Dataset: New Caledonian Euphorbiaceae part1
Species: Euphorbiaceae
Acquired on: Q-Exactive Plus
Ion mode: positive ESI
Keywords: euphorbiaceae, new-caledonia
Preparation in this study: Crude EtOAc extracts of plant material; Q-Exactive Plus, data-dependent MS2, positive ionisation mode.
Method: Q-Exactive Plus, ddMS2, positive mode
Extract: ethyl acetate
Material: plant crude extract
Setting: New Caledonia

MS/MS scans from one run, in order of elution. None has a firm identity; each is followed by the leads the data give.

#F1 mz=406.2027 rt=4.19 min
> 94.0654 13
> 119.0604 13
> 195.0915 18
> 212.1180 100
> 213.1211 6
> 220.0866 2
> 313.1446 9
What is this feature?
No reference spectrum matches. Formula: undetermined. Fragments with one fitting formula: 119.0604 C7H7N2+, 94.0654 C6H8N+.

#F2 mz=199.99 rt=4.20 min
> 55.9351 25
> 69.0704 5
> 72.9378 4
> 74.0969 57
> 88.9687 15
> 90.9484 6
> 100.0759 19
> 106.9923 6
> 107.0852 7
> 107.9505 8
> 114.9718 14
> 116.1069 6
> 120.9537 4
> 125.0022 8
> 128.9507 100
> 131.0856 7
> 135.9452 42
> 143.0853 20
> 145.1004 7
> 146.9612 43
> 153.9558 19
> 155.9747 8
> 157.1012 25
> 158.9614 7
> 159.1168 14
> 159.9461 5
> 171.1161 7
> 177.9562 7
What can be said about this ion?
Probably not a sample metabolite as such: iron adduct ion, FeC4H13O3Cl+.

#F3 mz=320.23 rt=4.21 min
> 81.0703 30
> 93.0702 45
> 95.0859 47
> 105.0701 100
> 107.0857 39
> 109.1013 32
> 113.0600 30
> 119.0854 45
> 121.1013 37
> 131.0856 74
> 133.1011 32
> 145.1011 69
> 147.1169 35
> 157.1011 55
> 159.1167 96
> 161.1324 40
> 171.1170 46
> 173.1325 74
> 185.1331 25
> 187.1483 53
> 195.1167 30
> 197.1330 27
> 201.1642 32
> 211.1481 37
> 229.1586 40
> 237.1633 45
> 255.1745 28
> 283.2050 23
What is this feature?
The ion is C20H31O3+. What was isolated is the M+1 isotope of that ion.

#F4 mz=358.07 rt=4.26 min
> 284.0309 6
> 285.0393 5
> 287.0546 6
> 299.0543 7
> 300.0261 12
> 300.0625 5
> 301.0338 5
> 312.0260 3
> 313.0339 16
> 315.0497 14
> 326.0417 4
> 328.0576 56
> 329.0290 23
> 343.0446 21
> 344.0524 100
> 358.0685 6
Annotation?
Probably not a sample metabolite as such: iron adduct ion, FeC14H22O7+.

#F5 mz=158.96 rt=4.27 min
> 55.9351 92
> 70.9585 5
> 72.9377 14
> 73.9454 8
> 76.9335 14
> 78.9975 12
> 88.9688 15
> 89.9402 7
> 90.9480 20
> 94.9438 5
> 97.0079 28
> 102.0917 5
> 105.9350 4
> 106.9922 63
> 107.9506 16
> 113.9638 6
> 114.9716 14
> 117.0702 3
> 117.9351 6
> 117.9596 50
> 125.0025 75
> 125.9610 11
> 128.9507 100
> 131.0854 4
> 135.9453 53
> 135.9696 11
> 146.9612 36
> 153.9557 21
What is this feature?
Reads as inorganic or metal-containing ion.

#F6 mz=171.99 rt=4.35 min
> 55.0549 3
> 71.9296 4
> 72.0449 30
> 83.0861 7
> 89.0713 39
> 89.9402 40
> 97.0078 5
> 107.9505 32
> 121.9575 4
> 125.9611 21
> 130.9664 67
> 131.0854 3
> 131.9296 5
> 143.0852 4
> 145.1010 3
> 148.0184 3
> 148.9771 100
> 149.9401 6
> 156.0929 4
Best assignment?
Reads as inorganic or metal-containing ion.

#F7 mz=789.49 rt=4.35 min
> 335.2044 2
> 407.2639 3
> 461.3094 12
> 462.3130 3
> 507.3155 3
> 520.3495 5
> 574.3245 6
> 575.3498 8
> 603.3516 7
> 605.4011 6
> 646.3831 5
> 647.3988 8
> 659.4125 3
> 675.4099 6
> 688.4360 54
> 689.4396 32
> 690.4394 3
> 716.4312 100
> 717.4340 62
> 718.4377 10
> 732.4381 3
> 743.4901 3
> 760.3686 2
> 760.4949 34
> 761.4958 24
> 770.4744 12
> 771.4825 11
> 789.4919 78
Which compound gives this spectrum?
[M+Na]+ of C38H67N7O9; a weak lead is Comptonellin D, C=CC(C)CC1NC(=O)C(CC(C)CO)N(C)C(=O)C(C)N(C)C(=O)C(C(C)CC)NC(=O)C(C(O)C(C)C)NC(=O)C(C)N(C)C(=O)C(C)N(C)C1=O or something close to it. What was isolated is the M+1 isotope of that ion.

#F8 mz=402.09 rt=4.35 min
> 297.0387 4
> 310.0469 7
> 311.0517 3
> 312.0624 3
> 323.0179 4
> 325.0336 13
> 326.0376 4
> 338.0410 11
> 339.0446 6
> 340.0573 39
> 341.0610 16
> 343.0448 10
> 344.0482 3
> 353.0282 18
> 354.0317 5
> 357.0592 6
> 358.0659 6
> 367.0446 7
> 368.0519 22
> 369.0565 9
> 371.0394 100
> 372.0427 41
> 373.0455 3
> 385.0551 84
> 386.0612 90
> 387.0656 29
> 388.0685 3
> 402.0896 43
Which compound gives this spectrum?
[M+H]+ of C20H16O9; a weak lead is 3,5,8-Trimethoxy-6,7:3',4'-bis(methylenedioxy)flavone, COc1c(-c2ccc3c(c2)OCO3)oc2c(OC)c3c(c(OC)c2c1=O)OCO3 or something close to it. What was isolated is the M+1 isotope of that ion.

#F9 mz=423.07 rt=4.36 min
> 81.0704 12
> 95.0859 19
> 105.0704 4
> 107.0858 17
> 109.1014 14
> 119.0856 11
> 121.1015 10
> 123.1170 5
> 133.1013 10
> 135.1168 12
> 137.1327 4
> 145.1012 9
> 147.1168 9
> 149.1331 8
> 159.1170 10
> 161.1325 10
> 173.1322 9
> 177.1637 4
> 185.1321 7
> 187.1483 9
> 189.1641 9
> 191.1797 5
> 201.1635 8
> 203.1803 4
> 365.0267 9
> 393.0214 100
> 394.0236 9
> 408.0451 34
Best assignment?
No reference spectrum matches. Formula: undetermined. Fragments with one fitting formula: 119.0856 C9H11+, 109.1014 C8H13+, 107.0858 C8H11+, 95.0859 C7H11+, 81.0704 C6H9+.

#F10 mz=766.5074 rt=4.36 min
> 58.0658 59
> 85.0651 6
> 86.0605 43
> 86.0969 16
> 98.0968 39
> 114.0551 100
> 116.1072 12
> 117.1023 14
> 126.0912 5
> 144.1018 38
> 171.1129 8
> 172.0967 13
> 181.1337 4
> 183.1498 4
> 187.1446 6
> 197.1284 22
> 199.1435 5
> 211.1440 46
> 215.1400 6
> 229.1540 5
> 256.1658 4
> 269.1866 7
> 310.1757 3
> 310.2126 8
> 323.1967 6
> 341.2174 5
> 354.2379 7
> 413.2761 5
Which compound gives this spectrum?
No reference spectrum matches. Formula: undetermined. Fragments with one fitting formula: 172.0967 C8H14NO3+, 171.1129 C8H15N2O2+, 144.1018 C7H14NO2+, 117.1023 C5H13N2O+, 116.1072 C6H14NO+, 114.0551 C5H8NO2+, 98.0968 C6H12N+, 86.0969 C5H12N+, 86.0605 C4H8NO+, 85.0651 C5H9O+, 58.0658 C3H8N+.

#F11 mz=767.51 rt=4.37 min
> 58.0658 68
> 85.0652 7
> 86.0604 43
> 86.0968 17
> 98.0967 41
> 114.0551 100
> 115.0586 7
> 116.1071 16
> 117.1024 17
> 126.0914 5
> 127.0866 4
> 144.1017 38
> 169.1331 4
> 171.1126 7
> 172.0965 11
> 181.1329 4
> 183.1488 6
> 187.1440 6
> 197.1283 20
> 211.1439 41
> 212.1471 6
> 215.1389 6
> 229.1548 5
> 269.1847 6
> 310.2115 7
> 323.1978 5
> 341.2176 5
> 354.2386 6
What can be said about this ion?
[M+H]+ of C38H67N7O9; a weak lead is Comptonellin D, C=CC(C)CC1NC(=O)C(CC(C)CO)N(C)C(=O)C(C)N(C)C(=O)C(C(C)CC)NC(=O)C(C(O)C(C)C)NC(=O)C(C)N(C)C(=O)C(C)N(C)C1=O or something close to it. Class: Carboxylic acids and derivatives. What was isolated is the M+1 isotope of that ion.

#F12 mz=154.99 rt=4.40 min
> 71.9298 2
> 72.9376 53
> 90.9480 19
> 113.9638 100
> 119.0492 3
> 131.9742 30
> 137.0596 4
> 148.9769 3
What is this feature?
Reads as inorganic or metal-containing ion.

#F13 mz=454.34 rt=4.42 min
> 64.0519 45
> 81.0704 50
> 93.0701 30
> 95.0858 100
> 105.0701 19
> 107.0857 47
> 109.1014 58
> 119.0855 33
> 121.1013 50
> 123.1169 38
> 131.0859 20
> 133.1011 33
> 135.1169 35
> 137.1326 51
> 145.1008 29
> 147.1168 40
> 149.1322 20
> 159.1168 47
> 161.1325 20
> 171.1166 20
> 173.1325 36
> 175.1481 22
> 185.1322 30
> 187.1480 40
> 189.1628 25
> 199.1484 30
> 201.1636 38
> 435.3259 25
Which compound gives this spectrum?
Tentative composition C30H45O3+. What was isolated is the M+1 isotope of that ion.

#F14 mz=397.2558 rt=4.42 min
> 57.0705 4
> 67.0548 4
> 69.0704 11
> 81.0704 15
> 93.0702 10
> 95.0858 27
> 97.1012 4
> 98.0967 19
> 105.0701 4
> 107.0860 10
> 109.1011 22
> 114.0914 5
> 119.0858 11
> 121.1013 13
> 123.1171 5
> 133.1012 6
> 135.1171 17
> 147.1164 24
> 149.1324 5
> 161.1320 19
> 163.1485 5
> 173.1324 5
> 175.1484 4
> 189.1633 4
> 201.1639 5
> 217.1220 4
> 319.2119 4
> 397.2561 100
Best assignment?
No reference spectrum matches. Formula: undetermined. Fragments with one fitting formula: 163.1485 C12H19+, 119.0858 C9H11+, 114.0914 C6H12NO+, 109.1011 C8H13+, 107.0860 C8H11+, 105.0701 C8H9+, 98.0967 C6H12N+, 97.1012 C7H13+, 95.0858 C7H11+, 93.0702 C7H9+, 81.0704 C6H9+, 69.0704 C5H9+, 67.0548 C5H7+, 57.0705 C4H9+.

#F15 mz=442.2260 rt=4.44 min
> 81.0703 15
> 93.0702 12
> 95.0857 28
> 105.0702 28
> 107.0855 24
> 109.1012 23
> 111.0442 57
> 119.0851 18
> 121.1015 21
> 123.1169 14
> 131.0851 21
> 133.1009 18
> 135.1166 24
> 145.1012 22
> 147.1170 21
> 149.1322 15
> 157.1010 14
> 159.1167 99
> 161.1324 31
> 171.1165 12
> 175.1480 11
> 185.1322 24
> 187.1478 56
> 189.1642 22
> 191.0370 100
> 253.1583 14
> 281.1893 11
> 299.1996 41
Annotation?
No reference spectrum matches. Formula: undetermined. Fragments with one fitting formula: 171.1165 C13H15+, 157.1010 C12H13+, 131.0851 C10H11+, 119.0851 C9H11+, 111.0442 C6H7O2+, 109.1012 C8H13+, 107.0855 C8H11+, 105.0702 C8H9+, 95.0857 C7H11+, 93.0702 C7H9+, 81.0703 C6H9+.

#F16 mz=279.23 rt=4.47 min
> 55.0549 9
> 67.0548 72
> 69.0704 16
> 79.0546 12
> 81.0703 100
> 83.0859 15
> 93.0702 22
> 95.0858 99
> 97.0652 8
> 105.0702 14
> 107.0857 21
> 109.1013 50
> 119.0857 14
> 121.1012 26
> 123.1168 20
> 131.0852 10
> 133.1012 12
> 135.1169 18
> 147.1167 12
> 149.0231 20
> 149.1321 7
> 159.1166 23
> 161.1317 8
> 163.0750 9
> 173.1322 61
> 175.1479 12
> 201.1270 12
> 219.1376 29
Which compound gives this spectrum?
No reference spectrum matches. Formula: undetermined. Fragments with one fitting formula: 83.0859 C6H11+, 79.0546 C6H7+, 69.0704 C5H9+, 67.0548 C5H7+, 55.0549 C4H7+.

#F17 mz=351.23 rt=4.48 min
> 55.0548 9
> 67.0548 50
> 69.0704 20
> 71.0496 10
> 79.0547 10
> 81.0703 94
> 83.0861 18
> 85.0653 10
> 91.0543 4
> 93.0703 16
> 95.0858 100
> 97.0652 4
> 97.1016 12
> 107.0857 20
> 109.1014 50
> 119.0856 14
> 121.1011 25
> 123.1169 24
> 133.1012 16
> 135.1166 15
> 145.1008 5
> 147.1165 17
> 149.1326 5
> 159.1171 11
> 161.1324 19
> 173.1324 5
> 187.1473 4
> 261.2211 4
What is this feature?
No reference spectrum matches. Formula: undetermined. Fragments with one fitting formula: 119.0856 C9H11+, 109.1014 C8H13+, 107.0857 C8H11+, 97.1016 C7H13+, 95.0858 C7H11+, 93.0703 C7H9+, 85.0653 C5H9O+, 83.0861 C6H11+, 81.0703 C6H9+, 79.0547 C6H7+, 71.0496 C4H7O+, 69.0704 C5H9+, 67.0548 C5H7+, 55.0548 C4H7+.

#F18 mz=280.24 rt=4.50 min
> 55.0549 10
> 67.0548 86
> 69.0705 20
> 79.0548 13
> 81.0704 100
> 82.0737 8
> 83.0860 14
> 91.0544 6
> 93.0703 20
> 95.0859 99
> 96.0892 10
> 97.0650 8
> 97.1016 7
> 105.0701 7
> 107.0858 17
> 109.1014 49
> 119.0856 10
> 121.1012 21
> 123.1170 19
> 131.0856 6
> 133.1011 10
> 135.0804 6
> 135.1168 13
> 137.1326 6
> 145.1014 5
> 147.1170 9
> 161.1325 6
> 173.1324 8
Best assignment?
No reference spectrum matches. Formula: undetermined. Fragments with one fitting formula: 137.1326 C10H17+, 135.0804 C9H11O+, 119.0856 C9H11+, 109.1014 C8H13+, 107.0858 C8H11+, 105.0701 C8H9+, 97.1016 C7H13+, 97.0650 C6H9O+, 95.0859 C7H11+, 93.0703 C7H9+, 91.0544 C7H7+, 83.0860 C6H11+, 81.0704 C6H9+, 79.0548 C6H7+, 69.0705 C5H9+, 67.0548 C5H7+, 55.0549 C4H7+.

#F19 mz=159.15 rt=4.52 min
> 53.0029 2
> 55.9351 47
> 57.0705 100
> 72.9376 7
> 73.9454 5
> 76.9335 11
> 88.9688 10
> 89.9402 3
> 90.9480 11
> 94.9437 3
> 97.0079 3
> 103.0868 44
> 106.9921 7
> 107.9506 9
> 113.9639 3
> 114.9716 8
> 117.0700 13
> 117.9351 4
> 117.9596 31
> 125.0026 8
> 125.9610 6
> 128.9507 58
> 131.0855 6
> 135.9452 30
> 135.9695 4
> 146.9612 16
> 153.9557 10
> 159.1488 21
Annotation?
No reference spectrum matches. Formula: undetermined. Fragments with one fitting formula: 103.0868 C4H11N2O+, 57.0705 C4H9+.
